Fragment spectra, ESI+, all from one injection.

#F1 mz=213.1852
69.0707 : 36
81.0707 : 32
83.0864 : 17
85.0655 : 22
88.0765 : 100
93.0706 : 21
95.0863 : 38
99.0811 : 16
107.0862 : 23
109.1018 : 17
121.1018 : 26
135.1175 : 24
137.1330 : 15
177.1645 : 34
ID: Likely formula C13H24O2 ([M+H]+, ion C13H25O2+). It comes off at 749 s.
Assigned peaks: 69.0707 C5H9+; 81.0707 C6H9+; 83.0864 C6H11+; 85.0655 C5H9O+; 93.0706 C7H9+; 95.0863 C7H11+; 99.0811 C6H11O+; 107.0862 C8H11+; 109.1018 C8H13+; 135.1175 C10H15+ loss of C3H10O2; 137.1330 C10H17+ loss of C3H8O2; 177.1645 C13H21+ loss of 2 H2O

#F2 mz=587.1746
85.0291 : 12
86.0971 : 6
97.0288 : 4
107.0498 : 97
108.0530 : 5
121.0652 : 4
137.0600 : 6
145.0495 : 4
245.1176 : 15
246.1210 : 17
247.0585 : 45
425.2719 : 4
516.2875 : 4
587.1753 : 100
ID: Likely formula C27H32O13 ([M+Na]+, ion C27H32NaO13+). It comes off at 749 s.
Assigned peaks: 85.0291 C4H5O2+; 107.0498 C7H7O+; 137.0600 C8H9O2+; 245.1176 C15H17O3+; 247.0585 C11H12NaO5+; 587.1753 C27H32NaO13+ (precursor)

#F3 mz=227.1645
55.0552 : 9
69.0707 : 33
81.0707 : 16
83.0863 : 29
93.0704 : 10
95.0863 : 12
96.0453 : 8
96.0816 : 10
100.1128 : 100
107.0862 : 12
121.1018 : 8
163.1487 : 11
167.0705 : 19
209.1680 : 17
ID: Likely formula C13H22O3 ([M+H]+, ion C13H23O3+). It comes off at 750 s.

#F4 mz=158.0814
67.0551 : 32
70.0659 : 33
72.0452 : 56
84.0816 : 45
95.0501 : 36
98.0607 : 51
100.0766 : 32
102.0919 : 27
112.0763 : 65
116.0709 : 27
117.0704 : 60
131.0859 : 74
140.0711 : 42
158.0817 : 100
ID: Likely formula C7H11NO3 ([M+H]+, ion C7H12NO3+). It comes off at 751 s.
Assigned peaks: 67.0551 C5H7+ loss of C2H5NO3; 70.0659 C4H8N+ loss of C3H4O3; 72.0452 C3H6NO+ loss of C4H6O2; 84.0816 C5H10N+ loss of C2H2O3; 95.0501 C6H7O+ loss of CH5NO2; 98.0607 C5H8NO+ loss of C2H4O2; 100.0766 C5H10NO+ loss of C2H2O2; 102.0919 C5H12NO+ loss of C2O2; 112.0763 C6H10NO+ loss of CH2O2; 116.0709 C5H10NO2+ loss of C2H2O; 140.0711 C7H10NO2+ loss of H2O; 158.0817 C7H12NO3+ (precursor)

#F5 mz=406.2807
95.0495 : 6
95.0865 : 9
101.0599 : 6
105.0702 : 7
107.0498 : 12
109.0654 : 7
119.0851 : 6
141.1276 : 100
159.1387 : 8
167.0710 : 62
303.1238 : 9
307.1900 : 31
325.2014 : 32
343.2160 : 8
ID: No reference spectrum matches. Formula: undetermined. Small ions: 159.1387 C9H19O2+, 109.0654 C7H9O+, 107.0498 C7H7O+, 105.0702 C8H9+, 101.0599 C5H9O2+, 95.0865 C7H11+, 95.0495 C6H7O+. It comes off at 751 s.

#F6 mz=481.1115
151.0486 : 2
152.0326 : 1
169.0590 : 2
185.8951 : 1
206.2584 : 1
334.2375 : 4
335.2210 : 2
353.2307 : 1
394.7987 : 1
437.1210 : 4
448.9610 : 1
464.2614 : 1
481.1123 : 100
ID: Composition C20H26KO11+; not identified further. Another ion of the same compound would help confirm this. It comes off at 752 s.

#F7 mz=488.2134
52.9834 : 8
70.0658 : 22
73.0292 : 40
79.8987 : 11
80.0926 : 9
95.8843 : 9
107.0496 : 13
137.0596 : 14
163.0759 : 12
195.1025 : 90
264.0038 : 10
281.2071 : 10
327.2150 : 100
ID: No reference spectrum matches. Formula: undetermined. Small ions: 107.0496 C7H7O+, 73.0292 C3H5O2+, 70.0658 C4H8N+. Possible markers: 70.0658 (proline immonium). It comes off at 752 s.

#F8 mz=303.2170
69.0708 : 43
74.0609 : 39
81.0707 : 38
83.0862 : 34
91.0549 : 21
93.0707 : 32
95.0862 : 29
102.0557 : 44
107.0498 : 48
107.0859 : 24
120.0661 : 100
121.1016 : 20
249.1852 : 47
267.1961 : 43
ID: Likely formula C16H30O5 ([M+H]+, ion C16H31O5+). It comes off at 752 s.
Assigned peaks: 69.0708 C5H9+; 81.0707 C6H9+; 83.0862 C6H11+; 91.0549 C7H7+; 93.0707 C7H9+; 95.0862 C7H11+; 107.0498 C7H7O+; 107.0859 C8H11+; 121.1016 C9H13+; 249.1852 C16H25O2+ loss of 3 H2O; 267.1961 C16H27O3+ loss of 2 H2O

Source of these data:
Organism: Cyrtopodium glutiniferum
Mass spectrometer: Q Exactive Plus
Preparation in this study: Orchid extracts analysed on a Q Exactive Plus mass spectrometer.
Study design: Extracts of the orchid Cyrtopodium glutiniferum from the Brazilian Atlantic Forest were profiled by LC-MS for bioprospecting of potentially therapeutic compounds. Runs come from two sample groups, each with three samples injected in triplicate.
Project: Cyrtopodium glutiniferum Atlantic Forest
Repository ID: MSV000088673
